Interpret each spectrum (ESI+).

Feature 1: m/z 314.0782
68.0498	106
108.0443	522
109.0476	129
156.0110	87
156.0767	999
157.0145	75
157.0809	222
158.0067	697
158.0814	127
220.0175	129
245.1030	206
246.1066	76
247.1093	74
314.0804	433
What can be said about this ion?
Low-mass fragments fit 158.0814 C7H12NO3+, 156.0767 C6H10N3O2+, 108.0443 C6H6NO+, 68.0498 C4H6N+. Observed at 3.7 min.

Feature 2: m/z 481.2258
60.9686	37
87.0440	51	C4H7O2+
89.0595	46
105.0369	338	C4H9OS+
135.0805	999	C9H11O+
191.1063	64	C12H15O2+
199.2253	41
209.1169	487	C12H17O3+
239.2807	42
481.2236	98	C25H37O7S+ precursor
Annotation?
Ion formula probably C25H37O7S+. Observed at 3.5 min.
Candidates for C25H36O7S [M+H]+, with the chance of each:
  CSCC(O)COCC(O)COc1ccc(C(C)(C)c2ccc(OCC(O)CO)cc2)cc1 (in silico): 0.14
  none of these: 0.86

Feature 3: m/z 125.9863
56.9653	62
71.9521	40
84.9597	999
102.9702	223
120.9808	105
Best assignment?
Likely calcium adduct ion: CaC3H4NO2+. Observed at 3.2 min.

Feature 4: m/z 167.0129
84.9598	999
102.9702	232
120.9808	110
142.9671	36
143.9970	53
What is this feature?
Likely inorganic or metal-containing ion. Observed at 3.1 min.

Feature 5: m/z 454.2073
53.9243	48
61.9181	54
86.0965	500	C5H12N+
138.9519	57
189.8178	56
278.1741	999	C16H24NO3+
285.8234	70
290.2124	98
308.2224	65	C18H30NO3+
Identity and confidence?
Likely formula C22H31NO9 ([M+H]+, ion C22H32NO9+). Class: Organooxygen compounds. This scan alone may not settle the call. Observed at 3.6 min.
Candidates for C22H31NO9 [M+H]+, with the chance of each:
  O=C(O)C1OC(Oc2cc(CCCCC(=O)N3CCCCC3)ccc2O)C(O)C(O)C1O (in silico): 0.11
  O=C(O)C1OC(Oc2ccc(CCCCC(=O)N3CCCCC3)cc2O)C(O)C(O)C1O (in silico): 0.09
  none of these: 0.80

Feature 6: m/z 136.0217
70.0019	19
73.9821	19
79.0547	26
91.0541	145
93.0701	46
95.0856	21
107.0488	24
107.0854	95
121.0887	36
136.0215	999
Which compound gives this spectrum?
No confident match or formula. Observed at 3.3 min.

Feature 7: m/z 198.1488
69.0701	264	C5H9+
74.0965	327	C4H12N+
74.9377	114
91.0543	949	C7H7+
93.0697	271	C7H9+
95.0855	110	C7H11+
97.0646	135	C6H9O+
115.9641	999
133.9745	357
134.0126	140
135.1167	440	C10H15+ (loss of CH5NO2)
152.1434	582	C10H18N+ (loss of CH2O2)
153.1275	129	C10H17O+ (loss of CH3NO)
198.1485	386	C11H20NO2+ precursor
Identity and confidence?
The ion is C11H20NO2+. Observed at 3.5 min.

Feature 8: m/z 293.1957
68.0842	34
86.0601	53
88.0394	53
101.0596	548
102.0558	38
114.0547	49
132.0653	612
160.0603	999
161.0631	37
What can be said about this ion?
Low-mass fragments fit 101.0596 C5H9O2+, 88.0394 C3H6NO2+, 86.0601 C4H8NO+. Observed at 3.8 min.

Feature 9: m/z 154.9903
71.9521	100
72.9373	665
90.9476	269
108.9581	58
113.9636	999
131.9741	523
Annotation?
Likely inorganic or metal-containing ion. Observed at 3.5 min.

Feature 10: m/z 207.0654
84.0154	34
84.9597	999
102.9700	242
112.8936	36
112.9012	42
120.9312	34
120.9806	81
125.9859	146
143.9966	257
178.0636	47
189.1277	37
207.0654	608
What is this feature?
Likely calcium adduct ion: CaC5H15N2O4+. Observed at 3.5 min.

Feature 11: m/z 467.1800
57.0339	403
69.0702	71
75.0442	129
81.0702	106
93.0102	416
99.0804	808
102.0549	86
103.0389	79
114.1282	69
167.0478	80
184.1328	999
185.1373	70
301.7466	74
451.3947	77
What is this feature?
Low-mass fragments fit 114.1282 C7H16N+, 103.0389 C4H7O3+, 102.0549 C4H8NO2+, 99.0804 C6H11O+, 81.0702 C6H9+, 75.0442 C3H7O2+, 69.0702 C5H9+, 57.0339 C3H5O+. Observed at 3.5 min.

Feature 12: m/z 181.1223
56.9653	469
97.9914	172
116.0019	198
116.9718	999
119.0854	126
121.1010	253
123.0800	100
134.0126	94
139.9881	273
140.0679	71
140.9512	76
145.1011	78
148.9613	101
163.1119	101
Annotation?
The ion is C11H17O2+. This ion alone may not settle the call. Some main peaks are unassigned, so the spectrum may be mixed. Observed at 3.5 min.

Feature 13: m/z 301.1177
55.9598	60
87.0491	59
88.0453	60
108.8442	64
109.1008	109	C8H13+
112.1000	74
126.8629	69
241.0967	299	C14H13N2O2+ (loss of C2H4O2)
255.1119	999	C15H15N2O2+ (loss of CH2O2)
256.0939	209
283.1076	313	C16H15N2O3+ (loss of H2O)
Annotation?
Likely formula C16H16N2O4 ([M+H]+, ion C16H17N2O4+). Observed at 3.6 min.
Candidates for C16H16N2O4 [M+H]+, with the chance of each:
  C=CC1=C(C)C(=CC2=C(C)C(=CCC(=O)O)C(=O)N2)NC1=O (in silico): 0.05
  C=CC1=C(C)C(=O)NC1=CC1=C(C)C(=CCC(=O)O)C(=O)N1 (in silico): 0.05
  none of these: 0.90

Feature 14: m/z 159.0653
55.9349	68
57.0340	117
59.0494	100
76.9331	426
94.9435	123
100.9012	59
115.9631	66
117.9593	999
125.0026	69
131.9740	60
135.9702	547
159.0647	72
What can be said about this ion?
Likely inorganic or metal-containing ion. Observed at 3.4 min.

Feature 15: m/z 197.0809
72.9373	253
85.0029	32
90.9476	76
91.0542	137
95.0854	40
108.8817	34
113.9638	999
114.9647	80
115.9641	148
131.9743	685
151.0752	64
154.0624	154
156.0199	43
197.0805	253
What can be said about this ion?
Likely formula C10H12O4 ([M+H]+, ion C10H13O4+). Some main peaks are unassigned, so the spectrum may be mixed. Observed at 3.3 min.

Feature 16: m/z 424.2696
83.0376	50
225.9708	68
260.2004	535	C17H26NO+
278.2122	78	C17H28NO2+
424.2700	999	C23H38NO6+ precursor
Annotation?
Ion formula probably C23H38NO6+. Observed at 3.5 min.

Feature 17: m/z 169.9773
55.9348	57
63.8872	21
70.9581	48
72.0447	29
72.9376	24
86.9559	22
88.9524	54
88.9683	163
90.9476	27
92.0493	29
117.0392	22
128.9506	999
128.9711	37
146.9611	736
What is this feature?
Likely inorganic or metal-containing ion. Observed at 3.6 min.

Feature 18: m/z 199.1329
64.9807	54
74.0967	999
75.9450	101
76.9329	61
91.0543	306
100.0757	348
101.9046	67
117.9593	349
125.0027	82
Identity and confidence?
Ion formula probably C11H19O3+. The call may need more than this one scan. Some main peaks are unassigned, so the spectrum may be mixed. Observed at 3.6 min.

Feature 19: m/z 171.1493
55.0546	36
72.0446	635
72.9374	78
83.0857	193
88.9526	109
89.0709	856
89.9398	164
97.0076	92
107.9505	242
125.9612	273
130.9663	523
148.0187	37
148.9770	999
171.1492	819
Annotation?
Ion formula probably C9H19N2O+. Observed at 3.3 min.

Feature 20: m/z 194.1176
58.0655	175	C3H8N+
71.9521	239
107.0488	23
111.9683	69
112.9782	55
129.9785	39
130.9783	14
130.9887	95
135.0439	609	C8H7O2+ (loss of C3H9N)
194.1174	999	C11H16NO2+ precursor
What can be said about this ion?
Likely formula C11H16NO2 ([M]+, ion C11H16NO2+). Observed at 3.2 min.
Candidates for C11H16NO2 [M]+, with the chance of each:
  (4-carboxyphenyl)methyl-trimethylazanium, C[N+](C)(C)Cc1ccc(C(=O)O)cc1: 0.48
  (3-carboxyphenyl)methyl-trimethylazanium, C[N+](C)(C)Cc1cccc(C(=O)O)c1: 0.03
  none of these: 0.49

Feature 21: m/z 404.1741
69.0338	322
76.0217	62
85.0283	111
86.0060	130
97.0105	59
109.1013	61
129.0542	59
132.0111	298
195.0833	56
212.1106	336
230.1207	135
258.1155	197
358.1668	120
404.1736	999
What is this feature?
Precursor loses C6H10O4 to 258.1155. Ranked ion formulas (unconfirmed): C18H30NO7S+, score 0.66. If right, neutral C18H29NO7S, [M+H]+. Assuming C18H30NO7S+: main product ions: 358.1668 C17H28NO5S+, 258.1155 C12H20NO3S+, 230.1207 C11H20NO2S+, 212.1106 C11H18NOS+, 195.0833 C11H15OS+, 132.0111 C4H6NO2S+, 129.0542 C6H9O3+, 109.1013 C8H13+, 97.0105 C5H5S+, 86.0060 C3H4NS+, 85.0283 C4H5O2+, 76.0217 C2H6NS+, 69.0338 C4H5O+. Observed at 3.1 min.

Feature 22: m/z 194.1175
58.0655	215	C3H8N+
71.9521	303
107.0491	22
111.9682	76
112.9667	60
112.9783	69
129.9786	14
130.9886	73
135.0439	679	C8H7O2+ (loss of C3H9N)
136.0472	17
194.1174	999	C11H16NO2+ precursor
What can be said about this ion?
Likely formula C11H16NO2 ([M]+, ion C11H16NO2+). Observed at 3.7 min.
Candidates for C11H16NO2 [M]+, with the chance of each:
  (4-carboxyphenyl)methyl-trimethylazanium, C[N+](C)(C)Cc1ccc(C(=O)O)cc1: 0.48
  (3-carboxyphenyl)methyl-trimethylazanium, C[N+](C)(C)Cc1cccc(C(=O)O)c1: 0.03
  none of these: 0.49

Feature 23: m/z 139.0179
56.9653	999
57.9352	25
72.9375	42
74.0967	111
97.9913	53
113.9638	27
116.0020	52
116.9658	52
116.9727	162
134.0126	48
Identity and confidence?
Likely inorganic or metal-containing ion. Observed at 3.5 min.

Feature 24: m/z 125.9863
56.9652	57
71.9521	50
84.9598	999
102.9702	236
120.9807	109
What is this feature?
Likely calcium adduct ion: CaC3H4NO2+. Observed at 3.8 min.

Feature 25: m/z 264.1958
51.9222	23
59.0579	24
246.1851	489	C16H24NO+ (loss of H2O)
264.1956	999	C16H26NO2+ precursor
Which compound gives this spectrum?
Likely formula C16H25NO2 ([M+H]+, ion C16H26NO2+). Observed at 3.4 min.
Candidates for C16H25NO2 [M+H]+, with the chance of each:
  Fawcettimine, CC1CC2CC(=O)C3CCCN4CCCC23C4(O)C1: 0.36
  Lycodoline, CC1CC2CC(=O)C3CCCN4CCCC2(O)C34C1: 0.15
  Annofoline, CC1CC23C4CCCN2CCCC3C(CC4O)C1=O: 0.06
  none of these: 0.43

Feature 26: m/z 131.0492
71.9296	66
71.9521	51
72.9374	243
90.9032	41
90.9477	116
103.0542	999	C8H7+ (loss of CO)
104.0576	40
107.9502	56
108.9584	38
113.9636	135
125.9612	72
131.0491	337	C9H7O+ precursor
Identity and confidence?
The ion is C9H7O+. This scan alone may not settle the call. Observed at 3.1 min.
Candidates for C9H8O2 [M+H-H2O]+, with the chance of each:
  Cinnamic acid, O=C(O)C=Cc1ccccc1: 0.13
  none of these: 0.87

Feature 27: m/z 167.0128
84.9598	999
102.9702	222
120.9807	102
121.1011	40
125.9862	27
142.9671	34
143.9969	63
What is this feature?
Likely inorganic or metal-containing ion. Observed at 3.7 min.

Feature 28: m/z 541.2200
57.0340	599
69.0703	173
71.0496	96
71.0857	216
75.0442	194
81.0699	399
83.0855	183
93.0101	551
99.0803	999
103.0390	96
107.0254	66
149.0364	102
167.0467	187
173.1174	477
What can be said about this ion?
Low-mass fragments fit 173.1174 C9H17O3+, 103.0390 C4H7O3+, 99.0803 C6H11O+, 83.0855 C6H11+, 81.0699 C6H9+, 75.0442 C3H7O2+, 71.0857 C5H11+, 71.0496 C4H7O+, 69.0703 C5H9+, 57.0340 C3H5O+. Ranked ion formulas (unconfirmed): C26H38O10P+, score 0.26. Observed at 3.5 min.

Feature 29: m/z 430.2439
81.0699	94	C6H9+
84.0810	96	C5H10N+ tetrahydropyridinium (piperidine type)
99.0439	28
102.0913	67	C5H12NO+
115.0389	119	C5H7O3+ from *C(=O)CCC(=O)OC
123.1168	274	C9H15+
159.0651	308	C7H11O4+ from *CCOC(=O)CCC(=O)OC
216.1232	999	C10H18NO4+
217.1272	28
430.2437	218	C21H36NO8+ precursor
Best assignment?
Likely COC(=O)CCC(=O)OCCN1C(C)(C)CC(OC(=O)CCC(=O)OC)CC1(C)C (C21H35NO8, [M+H]+). Class: Carboxylic acids and derivatives. Observed at 3.1 min.
Candidates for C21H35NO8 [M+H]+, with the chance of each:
  COC(=O)CCC(=O)OCCN1C(C)(C)CC(OC(=O)CCC(=O)OC)CC1(C)C: 0.78
  none of these: 0.22

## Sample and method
Organism: Homo sapiens
Instrument: Q Exactive
Run details: method: C18 positive mode Q Exactive; material: blood plasma; time: Visit2; extract: methanol-water (4:1); clinical group: healthy baseline; sampling clock time: 8:05
Title: ONR Primary - Human-Plasma
Keywords: GNPS, metabolomics, sleep, humans
